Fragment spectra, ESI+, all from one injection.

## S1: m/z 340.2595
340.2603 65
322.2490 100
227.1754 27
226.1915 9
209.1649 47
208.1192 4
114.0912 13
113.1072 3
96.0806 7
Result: Likely O=C1CCCCCNC(=O)CCCCCNC(=O)CCCCCN1 (C18H33N3O3, [M+H]+). Elutes at 5.0 min.
Candidates for C18H33N3O3 [M+H]+, with the chance of each: O=C1CCCCCNC(=O)CCCCCNC(=O)CCCCCN1: 73%; other: 27%
Annotated peaks: 96.0806 C6H10N+; 114.0912 C6H12NO+; 209.1649 C12H21N2O+; 226.1915 C12H24N3O+; 227.1754 C12H23N2O2+; 322.2490 C18H32N3O2+ loss of H2O; 340.2603 C18H34N3O3+ (precursor)

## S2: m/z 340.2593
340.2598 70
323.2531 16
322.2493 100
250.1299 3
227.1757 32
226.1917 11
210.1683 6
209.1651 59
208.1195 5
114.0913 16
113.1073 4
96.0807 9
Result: Likely O=C1CCCCCNC(=O)CCCCCNC(=O)CCCCCN1 (C18H33N3O3, [M+H]+). Likely class: Lactams. Elutes at 5.3 min.
Candidates for C18H33N3O3 [M+H]+, with the chance of each: O=C1CCCCCNC(=O)CCCCCNC(=O)CCCCCN1: 75%; other: 25%
Annotated peaks: 96.0807 C6H10N+; 113.1073 C6H13N2+; 114.0913 C6H12NO+; 209.1651 C12H21N2O+; 226.1917 C12H24N3O+; 227.1757 C12H23N2O2+; 322.2493 C18H32N3O2+ loss of H2O; 340.2598 C18H34N3O3+ (precursor)

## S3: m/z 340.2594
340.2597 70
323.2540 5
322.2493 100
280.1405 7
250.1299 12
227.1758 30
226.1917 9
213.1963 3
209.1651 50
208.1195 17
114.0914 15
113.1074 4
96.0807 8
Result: Likely O=C1CCCCCNC(=O)CCCCCNC(=O)CCCCCN1 (C18H33N3O3, [M+H]+). Elutes at 5.3 min.
Candidates for C18H33N3O3 [M+H]+, with the chance of each: O=C1CCCCCNC(=O)CCCCCNC(=O)CCCCCN1: 73%; other: 27%
Annotated peaks: 96.0807 C6H10N+; 113.1074 C6H13N2+; 114.0914 C6H12NO+; 208.1195 C11H16N2O2+•; 209.1651 C12H21N2O+; 226.1917 C12H24N3O+; 227.1758 C12H23N2O2+; 322.2493 C18H32N3O2+ loss of H2O; 340.2597 C18H34N3O3+ (precursor)

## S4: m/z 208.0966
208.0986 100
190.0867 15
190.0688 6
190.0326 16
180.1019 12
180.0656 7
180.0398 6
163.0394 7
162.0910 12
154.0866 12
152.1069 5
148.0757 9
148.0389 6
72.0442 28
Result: Precursor loses H2O to 190.0867, CO to 180.1019, CH2O2 to 162.0910, C2H4O2 to 148.0757. By mass alone: 154.0866 C8H12NO2+, 152.1069 C9H14NO+, 72.0442 C3H6NO+. No formula scored well. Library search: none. Elutes at 4.9 min.

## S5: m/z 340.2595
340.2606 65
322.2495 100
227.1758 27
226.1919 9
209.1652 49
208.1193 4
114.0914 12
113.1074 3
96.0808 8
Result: Likely O=C1CCCCCNC(=O)CCCCCNC(=O)CCCCCN1 (C18H33N3O3, [M+H]+). Elutes at 5.0 min.
Candidates for C18H33N3O3 [M+H]+, with the chance of each: O=C1CCCCCNC(=O)CCCCCNC(=O)CCCCCN1: 73%; other: 27%
Annotated peaks: 96.0808 C6H10N+; 114.0914 C6H12NO+; 209.1652 C12H21N2O+; 226.1919 C12H24N3O+; 227.1758 C12H23N2O2+; 322.2495 C18H32N3O2+ loss of H2O; 340.2606 C18H34N3O3+ (precursor)

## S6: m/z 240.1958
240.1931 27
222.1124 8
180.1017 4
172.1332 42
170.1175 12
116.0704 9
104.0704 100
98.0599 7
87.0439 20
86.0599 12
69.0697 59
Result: Ion C14H26NO2+, likely [M+H]+ of C14H25NO2; structure open. Elutes at 5.9 min.
Candidates for C14H25NO2 [M+H]+, with the chance of each: CC(C)=CCN(CC=C(C)C)CCCC(=O)O (in silico): 11%; other: 89%
Annotated peaks: 69.0697 C5H9+; 86.0599 C4H8NO+; 87.0439 C4H7O2+; 98.0599 C5H8NO+; 104.0704 C4H10NO2+; 116.0704 C5H10NO2+; 170.1175 C9H16NO2+ loss of C5H10; 172.1332 C9H18NO2+ loss of C5H8; 240.1931 C14H26NO2+ (precursor)

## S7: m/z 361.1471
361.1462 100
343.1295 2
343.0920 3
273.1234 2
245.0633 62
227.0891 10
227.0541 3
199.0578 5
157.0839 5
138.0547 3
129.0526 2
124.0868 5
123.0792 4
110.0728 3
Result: Ion C14H26NaO9+, likely [M+Na]+ of C14H26O9; structure open. Elutes at 5.0 min.
Annotated peaks: 157.0839 C6H14NaO3+; 199.0578 C7H12NaO5+; 227.0891 C9H16NaO5+; 245.0633 C8H14NaO7+; 361.1462 C14H26NaO9+ (precursor)

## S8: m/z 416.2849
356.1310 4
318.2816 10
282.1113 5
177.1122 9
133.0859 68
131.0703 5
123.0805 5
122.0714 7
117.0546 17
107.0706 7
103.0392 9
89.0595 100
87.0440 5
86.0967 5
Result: Ion C18H42NO9+, likely [M+NH4]+ of C18H38O9; structure open. Likely class: Organooxygen compounds. Elutes at 5.1 min.
Candidates for C18H38O9 [M+NH4]+, with the chance of each: 3,6,9,12,15,18,21,24-octaoxahexacosan-1-ol, CCOCCOCCOCCOCCOCCOCCOCCOCCO: 22%; OCCOCCOCCOCCCCOCCOCCOCCOCCO: 11%; other: 67%
Annotated peaks: 87.0440 C4H7O2+; 89.0595 C4H9O2+; 103.0392 C4H7O3+; 107.0706 C4H11O3+; 117.0546 C5H9O3+; 123.0805 C8H11O+; 131.0703 C6H11O3+; 133.0859 C6H13O3+; 177.1122 C8H17O4+

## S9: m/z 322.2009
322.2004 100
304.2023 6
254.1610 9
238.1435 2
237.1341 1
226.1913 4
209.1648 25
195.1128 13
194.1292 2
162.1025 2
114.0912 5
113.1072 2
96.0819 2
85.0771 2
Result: By mass alone: 162.1025 C9H12N3+, 114.0912 C6H12NO+, 113.1072 C6H13N2+. No formula scored well. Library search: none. Elutes at 4.6 min.

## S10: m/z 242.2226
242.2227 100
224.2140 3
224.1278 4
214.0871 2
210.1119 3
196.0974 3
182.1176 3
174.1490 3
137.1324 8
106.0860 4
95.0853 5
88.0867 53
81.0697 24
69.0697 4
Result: Best ion formula, uncertain: C13H28N3O+. Elutes at 5.7 min.
Annotated peaks: 69.0697 C5H9+; 81.0697 C6H9+; 88.0867 C3H10N3+; 95.0853 C7H11+; 137.1324 C10H17+; 242.2227 C13H28N3O+ (precursor)

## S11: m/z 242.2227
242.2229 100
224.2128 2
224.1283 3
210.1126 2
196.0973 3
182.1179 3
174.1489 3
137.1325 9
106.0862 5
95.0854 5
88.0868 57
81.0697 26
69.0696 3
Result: Best ion formula, uncertain: C13H28N3O+. Elutes at 5.8 min.
Annotated peaks: 69.0696 C5H9+; 81.0697 C6H9+; 88.0868 C3H10N3+; 95.0854 C7H11+; 137.1325 C10H17+; 242.2229 C13H28N3O+ (precursor)

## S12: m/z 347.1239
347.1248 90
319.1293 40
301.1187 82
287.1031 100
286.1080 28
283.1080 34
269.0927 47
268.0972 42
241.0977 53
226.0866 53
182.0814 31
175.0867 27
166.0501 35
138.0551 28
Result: Ion C17H19N2O6+, likely [M+H]+ of C17H18N2O6; structure open. Elutes at 5.8 min.
Annotated peaks: 138.0551 C7H8NO2+; 166.0501 C8H8NO3+; 175.0867 C10H11N2O+; 182.0814 C9H12NO3+; 226.0866 C14H12NO2+; 241.0977 C14H13N2O2+; 268.0972 C16H14NO3+ loss of CH5NO3; 269.0927 C15H13N2O3+ loss of C2H6O3; 283.1080 C16H15N2O3+ loss of CH2O2 + H2O; 286.1080 C16H16NO4+ loss of CH3NO2; 287.1031 C15H15N2O4+ loss of C2H4O2; 301.1187 C16H17N2O4+ loss of CH2O2; 319.1293 C16H19N2O5+ loss of CO; 347.1248 C17H19N2O6+ (precursor)

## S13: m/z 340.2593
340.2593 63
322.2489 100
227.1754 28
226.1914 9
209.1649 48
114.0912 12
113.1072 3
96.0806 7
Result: Likely O=C1CCCCCNC(=O)CCCCCNC(=O)CCCCCN1 (C18H33N3O3, [M+H]+). Likely class: Lactams. Elutes at 4.5 min.
Candidates for C18H33N3O3 [M+H]+, with the chance of each: O=C1CCCCCNC(=O)CCCCCNC(=O)CCCCCN1: 74%; other: 26%
Annotated peaks: 96.0806 C6H10N+; 114.0912 C6H12NO+; 209.1649 C12H21N2O+; 226.1914 C12H24N3O+; 227.1754 C12H23N2O2+; 322.2489 C18H32N3O2+ loss of H2O; 340.2593 C18H34N3O3+ (precursor)

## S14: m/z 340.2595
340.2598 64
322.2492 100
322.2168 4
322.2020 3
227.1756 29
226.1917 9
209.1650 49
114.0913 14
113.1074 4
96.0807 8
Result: Likely O=C1CCCCCNC(=O)CCCCCNC(=O)CCCCCN1 (C18H33N3O3, [M+H]+). Elutes at 4.7 min.
Candidates for C18H33N3O3 [M+H]+, with the chance of each: O=C1CCCCCNC(=O)CCCCCNC(=O)CCCCCN1: 73%; other: 27%
Annotated peaks: 96.0807 C6H10N+; 113.1074 C6H13N2+; 114.0913 C6H12NO+; 209.1650 C12H21N2O+; 226.1917 C12H24N3O+; 227.1756 C12H23N2O2+; 322.2492 C18H32N3O2+ loss of H2O; 340.2598 C18H34N3O3+ (precursor)

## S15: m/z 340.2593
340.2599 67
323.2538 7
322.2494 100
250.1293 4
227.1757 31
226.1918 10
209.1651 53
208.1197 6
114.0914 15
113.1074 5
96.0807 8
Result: Likely O=C1CCCCCNC(=O)CCCCCNC(=O)CCCCCN1 (C18H33N3O3, [M+H]+). Likely class: Lactams. Elutes at 5.1 min.
Candidates for C18H33N3O3 [M+H]+, with the chance of each: O=C1CCCCCNC(=O)CCCCCNC(=O)CCCCCN1: 74%; other: 26%
Annotated peaks: 96.0807 C6H10N+; 113.1074 C6H13N2+; 114.0914 C6H12NO+; 209.1651 C12H21N2O+; 226.1918 C12H24N3O+; 227.1757 C12H23N2O2+; 322.2494 C18H32N3O2+ loss of H2O; 340.2599 C18H34N3O3+ (precursor)

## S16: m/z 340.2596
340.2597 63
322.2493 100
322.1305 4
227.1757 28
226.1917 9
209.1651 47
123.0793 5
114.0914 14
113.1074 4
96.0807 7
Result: Likely O=C1CCCCCNC(=O)CCCCCNC(=O)CCCCCN1 (C18H33N3O3, [M+H]+). Elutes at 4.4 min.
Candidates for C18H33N3O3 [M+H]+, with the chance of each: O=C1CCCCCNC(=O)CCCCCNC(=O)CCCCCN1: 73%; other: 27%
Annotated peaks: 96.0807 C6H10N+; 114.0914 C6H12NO+; 209.1651 C12H21N2O+; 226.1917 C12H24N3O+; 227.1757 C12H23N2O2+; 322.2493 C18H32N3O2+ loss of H2O; 340.2597 C18H34N3O3+ (precursor)

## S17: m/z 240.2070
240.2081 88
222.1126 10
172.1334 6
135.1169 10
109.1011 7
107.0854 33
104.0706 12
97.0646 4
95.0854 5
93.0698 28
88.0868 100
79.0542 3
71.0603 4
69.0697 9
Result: By mass alone: 135.1169 C10H15+, 109.1011 C8H13+, 107.0854 C8H11+, 95.0854 C7H11+, 93.0698 C7H9+, 88.0868 C3H10N3+, 69.0697 C5H9+. Ranked ion formulas (unconfirmed): C13H26N3O+ (68% of fragment height). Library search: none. Elutes at 5.5 min.

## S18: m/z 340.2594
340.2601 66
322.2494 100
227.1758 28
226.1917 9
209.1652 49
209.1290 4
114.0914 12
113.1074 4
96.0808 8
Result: Likely O=C1CCCCCNC(=O)CCCCCNC(=O)CCCCCN1 (C18H33N3O3, [M+H]+). Elutes at 4.8 min.
Candidates for C18H33N3O3 [M+H]+, with the chance of each: O=C1CCCCCNC(=O)CCCCCNC(=O)CCCCCN1: 74%; other: 26%
Annotated peaks: 96.0808 C6H10N+; 114.0914 C6H12NO+; 209.1652 C12H21N2O+; 226.1917 C12H24N3O+; 227.1758 C12H23N2O2+; 322.2494 C18H32N3O2+ loss of H2O; 340.2601 C18H34N3O3+ (precursor)

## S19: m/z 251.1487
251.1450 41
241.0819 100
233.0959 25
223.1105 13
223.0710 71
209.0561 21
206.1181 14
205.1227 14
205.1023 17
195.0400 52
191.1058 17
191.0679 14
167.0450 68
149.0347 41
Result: Ion formula C11H23O6+; adduct and structure open. This scan alone may not settle the call. Much of the strong signal is not assigned to this ion. Elutes at 5.7 min.

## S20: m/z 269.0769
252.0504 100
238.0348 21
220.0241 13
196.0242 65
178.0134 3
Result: Best ion formula, uncertain: C11H13N2O6+. Elutes at 5.4 min.
Annotated peaks: 196.0242 C8H6NO5+ loss of C3H7NO; 220.0241 C10H6NO5+ loss of CH7NO; 238.0348 C10H8NO6+ loss of CH5N; 252.0504 C11H10NO6+ loss of NH3

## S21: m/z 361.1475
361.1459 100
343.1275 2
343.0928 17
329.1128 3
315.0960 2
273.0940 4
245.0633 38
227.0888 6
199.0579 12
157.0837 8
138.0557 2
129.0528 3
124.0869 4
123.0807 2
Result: Ion C14H26NaO9+, likely [M+Na]+ of C14H26O9; structure open. Elutes at 4.8 min.
Annotated peaks: 123.0807 C8H11O+; 129.0528 C4H10NaO3+; 157.0837 C6H14NaO3+; 199.0579 C7H12NaO5+; 227.0888 C9H16NaO5+; 245.0633 C8H14NaO7+; 273.0940 C10H18NaO7+ loss of C4H8O2; 361.1459 C14H26NaO9+ (precursor)

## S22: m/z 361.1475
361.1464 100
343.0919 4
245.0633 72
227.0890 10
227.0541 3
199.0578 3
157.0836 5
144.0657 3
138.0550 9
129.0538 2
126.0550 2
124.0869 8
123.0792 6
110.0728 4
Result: Ion C14H26NaO9+, likely [M+Na]+ of C14H26O9; structure open. Elutes at 5.1 min.
Annotated peaks: 157.0836 C6H14NaO3+; 199.0578 C7H12NaO5+; 227.0890 C9H16NaO5+; 245.0633 C8H14NaO7+; 361.1464 C14H26NaO9+ (precursor)

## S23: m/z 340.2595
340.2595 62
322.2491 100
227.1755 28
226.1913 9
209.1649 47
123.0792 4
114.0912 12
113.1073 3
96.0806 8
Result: Likely O=C1CCCCCNC(=O)CCCCCNC(=O)CCCCCN1 (C18H33N3O3, [M+H]+). Elutes at 4.4 min.
Candidates for C18H33N3O3 [M+H]+, with the chance of each: O=C1CCCCCNC(=O)CCCCCNC(=O)CCCCCN1: 74%; other: 26%
Annotated peaks: 96.0806 C6H10N+; 114.0912 C6H12NO+; 209.1649 C12H21N2O+; 226.1913 C12H24N3O+; 227.1755 C12H23N2O2+; 322.2491 C18H32N3O2+ loss of H2O; 340.2595 C18H34N3O3+ (precursor)

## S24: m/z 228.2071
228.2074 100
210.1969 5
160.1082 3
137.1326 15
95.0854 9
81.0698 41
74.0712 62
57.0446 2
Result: Ion C12H26N3O+, likely [M+H]+ of C12H25N3O; structure open. Elutes at 5.4 min.
Annotated peaks: 81.0698 C6H9+; 95.0854 C7H11+; 137.1326 C10H17+ loss of C2H9N3O; 210.1969 C12H24N3+ loss of H2O; 228.2074 C12H26N3O+ (precursor)

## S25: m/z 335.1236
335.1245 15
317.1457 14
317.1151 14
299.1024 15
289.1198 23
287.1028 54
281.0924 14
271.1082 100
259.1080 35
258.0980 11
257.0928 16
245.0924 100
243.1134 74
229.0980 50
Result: Ion C16H19N2O6+, likely [M+H]+ of C16H18N2O6; structure open. Elutes at 4.6 min.
Annotated peaks: 229.0980 C13H13N2O2+; 243.1134 C14H15N2O2+ loss of C2H4O4; 245.0924 C13H13N2O3+ loss of C3H6O3; 257.0928 C14H13N2O3+ loss of C2H6O3; 259.1080 C14H15N2O3+ loss of C2H4O3; 271.1082 C15H15N2O3+ loss of CH2O2 + H2O; 281.0924 C16H13N2O3+ loss of 3 H2O; 287.1028 C15H15N2O4+ loss of CH4O2; 299.1024 C16H15N2O4+ loss of 2 H2O; 335.1245 C16H19N2O6+ (precursor)

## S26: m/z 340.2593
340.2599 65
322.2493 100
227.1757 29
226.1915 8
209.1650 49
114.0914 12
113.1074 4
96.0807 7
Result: Likely O=C1CCCCCNC(=O)CCCCCNC(=O)CCCCCN1 (C18H33N3O3, [M+H]+). Elutes at 4.8 min.
Candidates for C18H33N3O3 [M+H]+, with the chance of each: O=C1CCCCCNC(=O)CCCCCNC(=O)CCCCCN1: 74%; other: 26%
Annotated peaks: 96.0807 C6H10N+; 114.0914 C6H12NO+; 209.1650 C12H21N2O+; 226.1915 C12H24N3O+; 227.1757 C12H23N2O2+; 322.2493 C18H32N3O2+ loss of H2O; 340.2599 C18H34N3O3+ (precursor)

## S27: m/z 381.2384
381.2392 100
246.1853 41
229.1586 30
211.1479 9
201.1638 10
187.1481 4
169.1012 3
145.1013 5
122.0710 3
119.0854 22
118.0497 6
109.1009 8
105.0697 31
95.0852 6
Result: Ranked ion formulas (unconfirmed): C20H33N2O5+ (77% of fragment height). If right, neutral C20H32N2O5, [M+H]+. Assuming C20H33N2O5+: peaks explained: 246.1853 C16H24NO+, 229.1586 C16H21O+, 201.1638 C15H21+, 187.1481 C14H19+, 169.1012 C13H13+, 145.1013 C11H13+, 119.0854 C9H11+, 118.0497 C4H8NO3+, 109.1009 C8H13+, 105.0697 C8H9+, 95.0852 C7H11+. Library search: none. Elutes at 4.4 min.

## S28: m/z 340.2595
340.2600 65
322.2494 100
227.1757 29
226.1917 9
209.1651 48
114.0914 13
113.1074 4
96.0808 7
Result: Likely O=C1CCCCCNC(=O)CCCCCNC(=O)CCCCCN1 (C18H33N3O3, [M+H]+). Likely class: Lactams. Elutes at 4.7 min.
Candidates for C18H33N3O3 [M+H]+, with the chance of each: O=C1CCCCCNC(=O)CCCCCNC(=O)CCCCCN1: 74%; other: 26%
Annotated peaks: 96.0808 C6H10N+; 114.0914 C6H12NO+; 209.1651 C12H21N2O+; 226.1917 C12H24N3O+; 227.1757 C12H23N2O2+; 322.2494 C18H32N3O2+ loss of H2O; 340.2600 C18H34N3O3+ (precursor)

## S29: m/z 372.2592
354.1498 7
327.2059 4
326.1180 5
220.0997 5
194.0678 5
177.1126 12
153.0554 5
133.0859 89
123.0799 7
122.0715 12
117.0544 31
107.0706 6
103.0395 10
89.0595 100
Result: Ion C16H38NO8+, likely [M+NH4]+ of C16H34O8; structure open. Elutes at 4.5 min.
Annotated peaks: 89.0595 C4H9O2+; 103.0395 C4H7O3+; 107.0706 C4H11O3+; 117.0544 C5H9O3+; 123.0799 C8H11O+; 133.0859 C6H13O3+; 153.0554 C8H9O3+; 177.1126 C8H17O4+

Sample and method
Source given for the study: environmental samples
Instrument: Q Exactive
Preparation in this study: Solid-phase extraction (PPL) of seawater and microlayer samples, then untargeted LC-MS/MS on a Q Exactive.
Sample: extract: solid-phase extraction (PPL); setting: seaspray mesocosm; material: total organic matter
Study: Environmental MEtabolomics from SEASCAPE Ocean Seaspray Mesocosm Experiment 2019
